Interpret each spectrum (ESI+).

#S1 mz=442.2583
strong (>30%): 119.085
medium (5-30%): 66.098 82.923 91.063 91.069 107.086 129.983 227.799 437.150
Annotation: Ion formula probably C26H36NO5+. This ion alone may not settle the call. (p = 0.60). It comes off at 7.5 min.
Assigned peaks: m/z 107.086 C8H11+; m/z 119.085 C9H11+

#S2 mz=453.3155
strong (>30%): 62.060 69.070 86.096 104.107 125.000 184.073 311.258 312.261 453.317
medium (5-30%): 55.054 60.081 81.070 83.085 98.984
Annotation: A weak lead: LPC O-14:1, C22H46NO6P, [M+H]+. What was isolated is the M+1 isotope of that ion. (p = 0.53). It comes off at 7.1 min.

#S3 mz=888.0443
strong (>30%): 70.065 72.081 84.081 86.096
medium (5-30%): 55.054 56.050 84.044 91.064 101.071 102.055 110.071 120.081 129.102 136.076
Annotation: Fragments with one fitting formula: 136.076 C8H10NO+, 129.102 C6H13N2O+, 120.081 C8H10N+, 110.071 C5H8N3+, 102.055 C4H8NO2+, 101.071 C4H9N2O+, 86.096 C5H12N+, 84.081 C5H10N+, 84.044 C4H6NO+, 72.081 C4H10N+, 70.065 C4H8N+, 56.050 C3H6N+, 55.054 C4H7+. It comes off at 5.2 min.

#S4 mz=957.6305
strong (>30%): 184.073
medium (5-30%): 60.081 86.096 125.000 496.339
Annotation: Fragments with one fitting formula: 86.096 C5H12N+, 60.081 C3H10N+. It comes off at 7.5 min.

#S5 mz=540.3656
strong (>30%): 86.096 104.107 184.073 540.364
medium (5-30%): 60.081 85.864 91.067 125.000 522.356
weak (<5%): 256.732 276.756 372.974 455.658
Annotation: Ion C26H55NO8P+, likely [M+H]+ of C26H54NO8P; structure open. Likely class: Glycerophospholipids. (p = 0.94). It comes off at 6.8 min.
Assigned peaks: m/z 60.081 C3H10N+; m/z 86.096 C5H12N+; m/z 104.107 C5H14NO+; m/z 125.000 C2H6O4P+; m/z 184.073 C5H15NO4P+; m/z 522.356 C26H53NO7P+; m/z 540.364 precursor

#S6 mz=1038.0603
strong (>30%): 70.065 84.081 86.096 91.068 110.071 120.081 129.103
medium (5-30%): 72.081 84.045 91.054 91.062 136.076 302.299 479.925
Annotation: Fragments with one fitting formula: 136.076 C8H10NO+, 129.103 C6H13N2O+, 120.081 C8H10N+, 110.071 C5H8N3+, 91.054 C7H7+, 86.096 C5H12N+, 84.081 C5H10N+, 84.045 C4H6NO+, 72.081 C4H10N+, 70.065 C4H8N+. It comes off at 5.7 min.

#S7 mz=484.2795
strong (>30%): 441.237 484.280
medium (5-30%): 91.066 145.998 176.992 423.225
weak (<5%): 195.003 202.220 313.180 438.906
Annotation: A weak lead: LPE O-18:3, C23H44NO6P, [M+Na]+. (p = 0.61). It comes off at 7.5 min.
Assigned peaks: m/z 145.998 C2H6NNaO3P+; m/z 176.992 C3H7NaO5P+; m/z 195.003 C3H9NaO6P+; m/z 313.180 C20H25O3+; m/z 441.237 C21H39NaO6P+; m/z 484.280 precursor

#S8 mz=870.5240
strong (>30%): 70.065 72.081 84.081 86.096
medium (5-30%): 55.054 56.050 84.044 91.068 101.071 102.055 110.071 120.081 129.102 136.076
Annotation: Fragments with one fitting formula: 136.076 C8H10NO+, 129.102 C6H13N2O+, 120.081 C8H10N+, 110.071 C5H8N3+, 102.055 C4H8NO2+, 101.071 C4H9N2O+, 86.096 C5H12N+, 84.081 C5H10N+, 84.044 C4H6NO+, 72.081 C4H10N+, 70.065 C4H8N+, 56.050 C3H6N+, 55.054 C4H7+. It comes off at 5.3 min.

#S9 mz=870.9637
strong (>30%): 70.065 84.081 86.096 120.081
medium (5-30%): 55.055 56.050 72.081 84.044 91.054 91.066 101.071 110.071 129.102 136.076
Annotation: Fragments with one fitting formula: 136.076 C8H10NO+, 129.102 C6H13N2O+, 120.081 C8H10N+, 110.071 C5H8N3+, 101.071 C4H9N2O+, 91.054 C7H7+, 86.096 C5H12N+, 84.081 C5H10N+, 84.044 C4H6NO+, 72.081 C4H10N+, 70.065 C4H8N+, 56.050 C3H6N+, 55.055 C4H7+. It comes off at 5.3 min.

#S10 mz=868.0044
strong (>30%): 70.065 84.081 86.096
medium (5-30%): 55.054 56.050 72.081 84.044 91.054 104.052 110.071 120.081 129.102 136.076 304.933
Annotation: Fragments with one fitting formula: 136.076 C8H10NO+, 129.102 C6H13N2O+, 120.081 C8H10N+, 110.071 C5H8N3+, 91.054 C7H7+, 86.096 C5H12N+, 84.081 C5H10N+, 84.044 C4H6NO+, 72.081 C4H10N+, 70.065 C4H8N+, 56.050 C3H6N+, 55.054 C4H7+. It comes off at 5.3 min.

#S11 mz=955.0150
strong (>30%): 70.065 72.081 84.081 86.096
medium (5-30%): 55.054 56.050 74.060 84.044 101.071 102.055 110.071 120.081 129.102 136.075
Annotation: Fragments with one fitting formula: 136.075 C8H10NO+, 129.102 C6H13N2O+, 120.081 C8H10N+, 110.071 C5H8N3+, 102.055 C4H8NO2+, 101.071 C4H9N2O+, 86.096 C5H12N+, 84.081 C5H10N+, 84.044 C4H6NO+, 74.060 C3H8NO+, 72.081 C4H10N+, 70.065 C4H8N+, 56.050 C3H6N+, 55.054 C4H7+. It comes off at 5.2 min.

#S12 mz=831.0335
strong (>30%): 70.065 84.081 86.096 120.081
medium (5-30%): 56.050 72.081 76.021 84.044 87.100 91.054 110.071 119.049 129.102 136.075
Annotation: Fragments with one fitting formula: 136.075 C8H10NO+, 129.102 C6H13N2O+, 120.081 C8H10N+, 110.071 C5H8N3+, 91.054 C7H7+, 86.096 C5H12N+, 84.081 C5H10N+, 84.044 C4H6NO+, 72.081 C4H10N+, 70.065 C4H8N+, 56.050 C3H6N+. It comes off at 5.4 min.

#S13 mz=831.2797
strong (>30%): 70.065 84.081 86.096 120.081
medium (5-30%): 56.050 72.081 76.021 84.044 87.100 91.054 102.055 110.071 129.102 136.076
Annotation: Fragments with one fitting formula: 136.076 C8H10NO+, 129.102 C6H13N2O+, 120.081 C8H10N+, 110.071 C5H8N3+, 102.055 C4H8NO2+, 91.054 C7H7+, 86.096 C5H12N+, 84.081 C5H10N+, 84.044 C4H6NO+, 72.081 C4H10N+, 70.065 C4H8N+, 56.050 C3H6N+. It comes off at 5.4 min.

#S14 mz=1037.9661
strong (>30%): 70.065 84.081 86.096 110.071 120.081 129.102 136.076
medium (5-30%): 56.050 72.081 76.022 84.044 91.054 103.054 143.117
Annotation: Fragments with one fitting formula: 136.076 C8H10NO+, 129.102 C6H13N2O+, 120.081 C8H10N+, 110.071 C5H8N3+, 103.054 C8H7+, 91.054 C7H7+, 86.096 C5H12N+, 84.081 C5H10N+, 84.044 C4H6NO+, 72.081 C4H10N+, 70.065 C4H8N+, 56.050 C3H6N+. It comes off at 5.7 min.

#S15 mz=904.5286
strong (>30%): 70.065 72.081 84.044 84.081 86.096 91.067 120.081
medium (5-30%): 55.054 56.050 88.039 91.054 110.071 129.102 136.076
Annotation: Fragments with one fitting formula: 136.076 C8H10NO+, 129.102 C6H13N2O+, 120.081 C8H10N+, 110.071 C5H8N3+, 91.054 C7H7+, 88.039 C3H6NO2+, 86.096 C5H12N+, 84.081 C5H10N+, 84.044 C4H6NO+, 72.081 C4H10N+, 70.065 C4H8N+, 56.050 C3H6N+, 55.054 C4H7+. It comes off at 5.2 min.

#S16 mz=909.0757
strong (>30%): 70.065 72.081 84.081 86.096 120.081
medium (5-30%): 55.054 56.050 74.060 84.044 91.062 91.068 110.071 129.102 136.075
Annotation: Fragments with one fitting formula: 136.075 C8H10NO+, 129.102 C6H13N2O+, 120.081 C8H10N+, 110.071 C5H8N3+, 86.096 C5H12N+, 84.081 C5H10N+, 84.044 C4H6NO+, 74.060 C3H8NO+, 72.081 C4H10N+, 70.065 C4H8N+, 56.050 C3H6N+, 55.054 C4H7+. It comes off at 5.2 min.

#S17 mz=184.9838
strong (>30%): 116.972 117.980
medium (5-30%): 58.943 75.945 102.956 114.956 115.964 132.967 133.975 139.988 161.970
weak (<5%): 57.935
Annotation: Likely inorganic or metal-containing ion. (p = 0.80). It comes off at 6.7 min.

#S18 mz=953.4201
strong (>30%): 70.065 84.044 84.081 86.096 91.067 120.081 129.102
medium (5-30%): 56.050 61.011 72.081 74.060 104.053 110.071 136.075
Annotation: Fragments with one fitting formula: 136.075 C8H10NO+, 129.102 C6H13N2O+, 120.081 C8H10N+, 110.071 C5H8N3+, 86.096 C5H12N+, 84.081 C5H10N+, 84.044 C4H6NO+, 74.060 C3H8NO+, 72.081 C4H10N+, 70.065 C4H8N+, 56.050 C3H6N+. It comes off at 5.3 min.

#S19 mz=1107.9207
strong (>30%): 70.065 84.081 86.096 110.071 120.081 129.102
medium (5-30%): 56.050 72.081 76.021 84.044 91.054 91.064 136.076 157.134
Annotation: Fragments with one fitting formula: 157.134 C8H17N2O+, 136.076 C8H10NO+, 129.102 C6H13N2O+, 120.081 C8H10N+, 110.071 C5H8N3+, 91.054 C7H7+, 86.096 C5H12N+, 84.081 C5H10N+, 84.044 C4H6NO+, 72.081 C4H10N+, 70.065 C4H8N+, 56.050 C3H6N+. It comes off at 5.4 min.

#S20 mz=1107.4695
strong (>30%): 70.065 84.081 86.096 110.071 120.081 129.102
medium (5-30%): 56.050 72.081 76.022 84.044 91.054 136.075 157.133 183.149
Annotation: Fragments with one fitting formula: 157.133 C8H17N2O+, 136.075 C8H10NO+, 129.102 C6H13N2O+, 120.081 C8H10N+, 110.071 C5H8N3+, 91.054 C7H7+, 86.096 C5H12N+, 84.081 C5H10N+, 84.044 C4H6NO+, 72.081 C4H10N+, 70.065 C4H8N+, 56.050 C3H6N+. It comes off at 5.4 min.

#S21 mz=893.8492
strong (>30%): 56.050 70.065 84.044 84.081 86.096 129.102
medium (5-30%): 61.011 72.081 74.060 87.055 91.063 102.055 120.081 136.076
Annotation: Fragments with one fitting formula: 136.076 C8H10NO+, 129.102 C6H13N2O+, 120.081 C8H10N+, 102.055 C4H8NO2+, 87.055 C3H7N2O+, 86.096 C5H12N+, 84.081 C5H10N+, 84.044 C4H6NO+, 74.060 C3H8NO+, 72.081 C4H10N+, 70.065 C4H8N+, 56.050 C3H6N+. It comes off at 5.6 min.

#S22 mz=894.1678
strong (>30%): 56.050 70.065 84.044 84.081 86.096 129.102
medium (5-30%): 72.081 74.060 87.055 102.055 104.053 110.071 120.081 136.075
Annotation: Fragments with one fitting formula: 129.102 C6H13N2O+, 120.081 C8H10N+, 110.071 C5H8N3+, 102.055 C4H8NO2+, 87.055 C3H7N2O+, 86.096 C5H12N+, 84.081 C5H10N+, 84.044 C4H6NO+, 74.060 C3H8NO+, 72.081 C4H10N+, 70.065 C4H8N+, 56.050 C3H6N+. It comes off at 5.4 min.

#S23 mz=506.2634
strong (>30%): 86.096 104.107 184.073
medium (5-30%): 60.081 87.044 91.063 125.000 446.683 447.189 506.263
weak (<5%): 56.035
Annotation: A weak lead: LPC 14:0, C22H46NO7P, [M+K]+. (p = 0.61). It comes off at 7.0 min.
Assigned peaks: m/z 60.081 C3H10N+; m/z 86.096 C5H12N+; m/z 87.044 C4H7O2+; m/z 104.107 C5H14NO+; m/z 447.189 C19H37KO7P+; m/z 506.263 precursor

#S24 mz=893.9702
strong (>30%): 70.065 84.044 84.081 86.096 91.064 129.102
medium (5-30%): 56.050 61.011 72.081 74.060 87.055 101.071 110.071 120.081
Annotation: Fragments with one fitting formula: 129.102 C6H13N2O+, 120.081 C8H10N+, 110.071 C5H8N3+, 101.071 C4H9N2O+, 87.055 C3H7N2O+, 86.096 C5H12N+, 84.081 C5H10N+, 84.044 C4H6NO+, 74.060 C3H8NO+, 72.081 C4H10N+, 70.065 C4H8N+, 56.050 C3H6N+. It comes off at 5.5 min.

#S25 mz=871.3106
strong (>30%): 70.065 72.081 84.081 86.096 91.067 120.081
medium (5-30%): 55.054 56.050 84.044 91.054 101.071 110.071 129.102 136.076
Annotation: Fragments with one fitting formula: 136.076 C8H10NO+, 129.102 C6H13N2O+, 120.081 C8H10N+, 110.071 C5H8N3+, 101.071 C4H9N2O+, 91.054 C7H7+, 86.096 C5H12N+, 84.081 C5H10N+, 84.044 C4H6NO+, 72.081 C4H10N+, 70.065 C4H8N+, 56.050 C3H6N+, 55.054 C4H7+. It comes off at 5.3 min.

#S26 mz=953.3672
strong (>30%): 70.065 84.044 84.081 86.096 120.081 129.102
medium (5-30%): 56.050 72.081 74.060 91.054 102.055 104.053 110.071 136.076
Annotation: Fragments with one fitting formula: 136.076 C8H10NO+, 129.102 C6H13N2O+, 120.081 C8H10N+, 110.071 C5H8N3+, 102.055 C4H8NO2+, 91.054 C7H7+, 86.096 C5H12N+, 84.081 C5H10N+, 84.044 C4H6NO+, 74.060 C3H8NO+, 72.081 C4H10N+, 70.065 C4H8N+, 56.050 C3H6N+. It comes off at 5.5 min.

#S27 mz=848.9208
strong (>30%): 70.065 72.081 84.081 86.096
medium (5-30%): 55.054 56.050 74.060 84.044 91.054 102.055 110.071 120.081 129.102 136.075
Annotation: Fragments with one fitting formula: 136.075 C8H10NO+, 129.102 C6H13N2O+, 120.081 C8H10N+, 102.055 C4H8NO2+, 91.054 C7H7+, 86.096 C5H12N+, 84.081 C5H10N+, 84.044 C4H6NO+, 74.060 C3H8NO+, 72.081 C4H10N+, 70.065 C4H8N+, 56.050 C3H6N+, 55.054 C4H7+. It comes off at 5.3 min.

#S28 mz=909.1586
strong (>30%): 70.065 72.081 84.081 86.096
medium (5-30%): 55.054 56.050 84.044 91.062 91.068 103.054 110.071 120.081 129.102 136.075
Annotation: Fragments with one fitting formula: 129.102 C6H13N2O+, 120.081 C8H10N+, 110.071 C5H8N3+, 103.054 C8H7+, 86.096 C5H12N+, 84.081 C5H10N+, 84.044 C4H6NO+, 72.081 C4H10N+, 70.065 C4H8N+, 56.050 C3H6N+, 55.054 C4H7+. It comes off at 5.3 min.

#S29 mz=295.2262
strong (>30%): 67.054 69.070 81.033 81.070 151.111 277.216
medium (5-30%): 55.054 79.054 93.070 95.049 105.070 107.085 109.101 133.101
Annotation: A weak lead: FA 18:3;O, C18H30O3, [M+H]+. (p = 0.55). It comes off at 7.5 min.
Assigned peaks: m/z 55.054 C4H7+; m/z 67.054 C5H7+; m/z 69.070 C5H9+; m/z 79.054 C6H7+; m/z 81.033 C5H5O+; m/z 81.070 C6H9+; m/z 93.070 C7H9+; m/z 95.049 C6H7O+; m/z 105.070 C8H9+; m/z 107.085 C8H11+; m/z 109.101 C8H13+; m/z 133.101 C10H13+; m/z 151.111 C10H15O+; m/z 277.216 C18H29O2+

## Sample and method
Organism or sample type: Mus musculus
Instrument: Q Exactive
Study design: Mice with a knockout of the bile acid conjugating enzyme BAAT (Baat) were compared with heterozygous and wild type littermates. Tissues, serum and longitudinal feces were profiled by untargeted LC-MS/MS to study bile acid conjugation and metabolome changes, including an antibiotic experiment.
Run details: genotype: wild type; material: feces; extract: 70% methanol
Title: BAAT knockout mouse metabolome
Keywords: Mouse, bile acid, BAAT
Repository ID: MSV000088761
